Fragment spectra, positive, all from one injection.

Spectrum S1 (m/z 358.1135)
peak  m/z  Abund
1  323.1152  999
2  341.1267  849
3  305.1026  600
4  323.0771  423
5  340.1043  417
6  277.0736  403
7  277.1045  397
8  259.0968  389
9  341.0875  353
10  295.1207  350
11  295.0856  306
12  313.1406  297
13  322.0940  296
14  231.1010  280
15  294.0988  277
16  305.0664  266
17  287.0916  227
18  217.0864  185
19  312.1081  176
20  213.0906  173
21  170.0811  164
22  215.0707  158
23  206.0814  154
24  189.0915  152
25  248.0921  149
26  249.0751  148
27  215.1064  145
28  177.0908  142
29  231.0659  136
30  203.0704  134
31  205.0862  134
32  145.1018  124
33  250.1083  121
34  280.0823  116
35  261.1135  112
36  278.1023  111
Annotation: Losses from the precursor: NH3 to 341.0875, H2O to 340.1043, H2O + NH3 to 323.0771, CH2O2 to 312.1081. Fragments with one fitting formula: 170.0811 C8H12NO3+, 145.1018 C11H13+. RT = 2.1 min

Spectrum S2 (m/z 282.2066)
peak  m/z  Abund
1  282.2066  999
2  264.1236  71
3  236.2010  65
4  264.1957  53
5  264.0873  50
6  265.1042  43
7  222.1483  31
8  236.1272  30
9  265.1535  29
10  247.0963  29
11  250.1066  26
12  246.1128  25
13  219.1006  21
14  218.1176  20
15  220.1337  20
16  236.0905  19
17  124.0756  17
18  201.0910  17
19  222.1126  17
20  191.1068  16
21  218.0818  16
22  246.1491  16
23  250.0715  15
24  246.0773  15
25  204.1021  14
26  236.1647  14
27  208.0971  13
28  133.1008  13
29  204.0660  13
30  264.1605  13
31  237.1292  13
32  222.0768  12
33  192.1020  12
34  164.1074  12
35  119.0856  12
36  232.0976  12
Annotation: Tentative composition C16H28NO3+. This spectrum alone may not be enough to confirm it. RT = 3.6 min

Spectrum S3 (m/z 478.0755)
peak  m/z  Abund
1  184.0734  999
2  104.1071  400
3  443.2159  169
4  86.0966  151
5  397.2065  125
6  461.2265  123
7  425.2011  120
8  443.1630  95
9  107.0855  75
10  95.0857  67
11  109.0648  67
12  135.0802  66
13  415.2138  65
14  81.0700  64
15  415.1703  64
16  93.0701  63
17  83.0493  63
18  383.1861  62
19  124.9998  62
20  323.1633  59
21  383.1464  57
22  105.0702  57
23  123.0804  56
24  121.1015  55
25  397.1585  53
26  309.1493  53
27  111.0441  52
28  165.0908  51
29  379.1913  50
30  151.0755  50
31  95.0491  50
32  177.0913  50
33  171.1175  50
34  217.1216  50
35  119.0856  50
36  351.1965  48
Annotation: Fragments with one fitting formula: 151.0755 C9H11O2+, 135.0802 C9H11O+, 123.0804 C8H11O+, 121.1015 C9H13+, 111.0441 C6H7O2+, 109.0648 C7H9O+, 107.0855 C8H11+, 105.0702 C8H9+, 104.1071 C5H14NO+, 95.0857 C7H11+, 95.0491 C6H7O+, 93.0701 C7H9+, 86.0966 C5H12N+, 83.0493 C5H7O+, 81.0700 C6H9+. RT = 6.6 min

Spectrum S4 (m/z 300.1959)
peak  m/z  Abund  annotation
1  300.1968  999  C19H26NO2+ precursor
2  283.1535  721
3  136.1122  564  C9H14N+
4  265.1437  529
5  244.1698  515  C16H22NO+ loss of C3H4O
6  124.1121  466  C8H14N+
7  223.1328  320
8  121.0648  299  C8H9O+
9  134.0965  251  C9H12N+
10  93.0700  247  C7H9+
11  161.0961  207  C11H13O+
12  247.1325  175
13  237.1486  155
14  205.1230  145  C13H17O2+ loss of C6H9N
15  139.0753  143  C8H11O2+
16  123.1043  141
17  107.0857  127  C8H11+
18  181.0862  110
19  219.1387  106  C14H19O2+ loss of C5H7N
20  119.0855  102  C9H11+
21  125.0961  100  C8H13O+
22  123.0807  99  C8H11O+
23  159.1167  94  C12H15+
24  133.1014  85  C10H13+
25  225.1132  81
26  135.1171  80  C10H15+
27  177.1277  78  C12H17O+
28  113.0597  77  C6H9O2+
29  283.1191  76
30  95.0731  74
31  181.1228  72  C11H17O2+
32  203.1434  69  C14H19O+ loss of C5H7NO
33  251.1287  69
34  183.1017  67
35  121.1017  67  C9H13+
36  163.1120  64  C11H15O+
Annotation: Ion formula C19H26NO2+; adduct and structure open. This scan alone may not settle the call. RT = 6.7 min

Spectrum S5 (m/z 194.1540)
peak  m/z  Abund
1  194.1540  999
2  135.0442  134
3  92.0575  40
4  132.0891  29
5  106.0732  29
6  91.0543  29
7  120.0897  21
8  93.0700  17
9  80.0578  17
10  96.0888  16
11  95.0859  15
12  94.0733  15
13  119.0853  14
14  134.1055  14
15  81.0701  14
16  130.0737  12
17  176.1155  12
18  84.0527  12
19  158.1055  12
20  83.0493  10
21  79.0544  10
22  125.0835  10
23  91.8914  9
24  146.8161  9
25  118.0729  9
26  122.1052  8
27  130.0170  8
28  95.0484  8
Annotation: Tentative composition C12H20NO+. RT = 7.9 min

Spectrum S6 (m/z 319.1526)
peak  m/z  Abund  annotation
1  319.1529  999  C18H23O5+ precursor
2  301.1803  107
3  107.0857  91  C8H11+
4  273.1496  66  C17H21O3+ loss of CH2O2
5  301.1440  64  C18H21O4+ loss of H2O
6  133.1016  49  C10H13+
7  145.1015  48  C11H13+
8  241.1225  47  C16H17O2+ loss of C2H6O3
9  95.0856  46  C7H11+
10  259.1339  45  C16H19O3+ loss of C2H4O2
11  241.1595  44  C17H21O+ loss of CH2O4
12  287.1029  44
13  287.1647  44
14  217.1227  42  C14H17O2+
15  171.1169  41  C13H15+
16  255.1741  41
17  163.1123  41  C11H15O+
18  161.0967  40  C11H13O+
19  131.0857  40  C10H11+
20  283.1696  40
21  91.0544  39  C7H7+
22  199.1120  38  C14H15O+
23  255.1385  37  C17H19O2+ loss of CH2O2 + H2O
24  109.0648  37  C7H9O+
25  227.1439  36  C16H19O+ loss of C2H4O4
26  137.0602  36  C8H9O2+
27  259.1700  36
28  109.1012  36  C8H13+
29  231.1381  35  C15H19O2+ loss of C3H4O3
30  81.0700  35  C6H9+
31  173.0965  34  C12H13O+
32  125.0964  34  C8H13O+
33  137.0962  32  C9H13O+
34  157.1013  32  C12H13+
35  213.1277  32  C15H17O+
36  93.0701  32  C7H9+
Annotation: Ion formula C18H23O5+; adduct and structure open. RT = 8.3 min

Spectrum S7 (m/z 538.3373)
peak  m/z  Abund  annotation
1  104.1071  999  C5H14NO+
2  506.3115  512  C28H44NO7+ loss of CH4O
3  538.3380  302  C29H48NO8+ precursor
4  132.1019  232  C6H14NO2+
5  184.0732  69
6  86.0966  56  C5H12N+
7  178.1075  40  C7H16NO4+
Annotation: Tentative composition C29H48NO8+. RT = 8.5 min

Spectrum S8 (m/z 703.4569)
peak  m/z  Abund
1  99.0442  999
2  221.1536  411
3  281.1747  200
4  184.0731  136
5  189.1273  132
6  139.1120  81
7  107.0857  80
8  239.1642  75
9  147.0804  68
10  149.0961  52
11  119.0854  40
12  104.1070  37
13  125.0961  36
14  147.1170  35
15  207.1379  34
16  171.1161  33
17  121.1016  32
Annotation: Formula candidates: C44H63O7+ (score 0.80, explains 94%). The first would be C44H62O7 as [M+H]+. If C44H63O7+: main product ions: 281.1747 C16H25O4+, 239.1642 C14H23O3+, 221.1536 C14H21O2+, 189.1273 C13H17O+, 149.0961 C10H13O+, 147.0804 C10H11O+, 139.1120 C9H15O+, 119.0854 C9H11+, 107.0857 C8H11+, 99.0442 C5H7O2+. RT = 9.6 min

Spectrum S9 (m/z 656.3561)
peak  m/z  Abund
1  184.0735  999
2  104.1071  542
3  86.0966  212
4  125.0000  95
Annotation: Formula candidates: C33H55NO10P+ (score 0.71, explains 91%). If C33H55NO10P+: peaks explained: 184.0735 C5H15NO4P+, 125.0000 C2H6O4P+, 104.1071 C5H14NO+, 86.0966 C5H12N+. RT = 9.8 min

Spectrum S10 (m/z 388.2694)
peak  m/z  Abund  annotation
1  132.1021  999
2  283.2635  817  C18H35O2+
3  141.0911  597  C8H13O2+
4  237.1485  154
5  169.1225  141  C10H17O2+
6  114.0914  115
7  88.0758  78
8  95.0857  62  C7H11+
9  99.0442  46  C5H7O2+
10  150.1123  45  C6H16NO3+
11  81.0701  42  C6H9+
12  109.0648  38
13  93.0702  35
14  109.1014  35
Annotation: Tentative composition C20H38NO6+. RT = 10.0 min

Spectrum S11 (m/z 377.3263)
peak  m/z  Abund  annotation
1  89.0599  999
2  195.1228  434  C8H19O5+
3  133.0860  429
4  85.1013  302  C6H13+
5  123.0806  260  C8H11O+
6  345.2437  234
7  377.3232  228  C21H45O5+ precursor
8  149.0234  217
9  312.7291  184
10  359.2597  181
11  171.1171  156
12  119.0856  155  C9H11+
13  85.0650  153  C5H9O+
14  107.0857  153  C8H11+
15  135.0804  145  C9H11O+
16  312.7658  145
17  121.1011  129  C9H13+
18  133.1012  127  C10H13+
19  281.1891  120
20  291.1965  113
21  327.2305  112
22  95.0857  111  C7H11+
23  157.1014  110
24  95.0491  110  C6H7O+
25  161.0951  110
26  109.1015  107  C8H13+
27  93.0701  104  C7H9+
28  177.1127  103
29  145.1019  100  C11H13+
30  312.6810  100
31  165.0909  88
32  81.0701  88  C6H9+
33  191.1063  86
34  201.1271  81
35  131.0854  80  C10H11+
36  123.1167  79  C9H15+
Annotation: Tentative composition C21H45O5+. RT = 10.8 min.
Structure candidates for C21H44O5 [M+H]+, most likely first: 37% 2-[2-[2-(2-tridecoxyethoxy)ethoxy]ethoxy]ethanol, CCCCCCCCCCCCCOCCOCCOCCOCCO; 63% not listed

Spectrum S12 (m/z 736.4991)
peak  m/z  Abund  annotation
1  311.2582  999  C19H35O3+
2  303.1955  160  C19H27O3+
3  81.0699  152  C6H9+
4  93.0700  148  C7H9+
5  95.0856  145  C7H11+
6  145.1010  141  C11H13+
7  247.1697  140  C16H23O2+
8  121.1013  139  C9H13+
9  557.4221  132  C35H57O5+
10  135.1167  121  C10H15+
11  201.1636  111  C15H21+
12  107.0855  107  C8H11+
13  229.1588  92  C16H21O+
14  97.1012  86  C7H13+
15  83.0859  83  C6H11+
16  312.7903  83
17  131.0851  82  C10H11+
18  105.0698  82  C8H9+
19  321.2042  79
20  97.0652  76  C6H9O+
21  312.8250  72
22  109.1010  67  C8H13+
23  211.1482  66  C16H19+
24  123.1169  62  C9H15+
25  79.0545  61  C6H7+
26  151.1117  59  C10H15O+
27  119.0856  58  C9H11+
28  133.1013  57  C10H13+
29  219.1743  55  C15H23O+
30  159.1160  54  C12H15+
31  91.0540  54  C7H7+
32  103.0390  53  C4H7O3+
33  364.9610  45
34  173.1320  42  C13H17+
35  129.0551  42  C6H9O3+
36  112.9270  40
Annotation: Tentative composition C41H70NO10+. RT = 11.3 min

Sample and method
Source given for the study: Ocean Environmental Samples
Acquired on: Q Exactive
Study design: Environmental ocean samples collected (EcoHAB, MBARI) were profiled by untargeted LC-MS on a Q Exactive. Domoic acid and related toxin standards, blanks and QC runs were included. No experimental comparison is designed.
Sample metadata: method: Q Exactive
Data set: 220420 EcoHABMBARI0421 EnvMetabOrbi
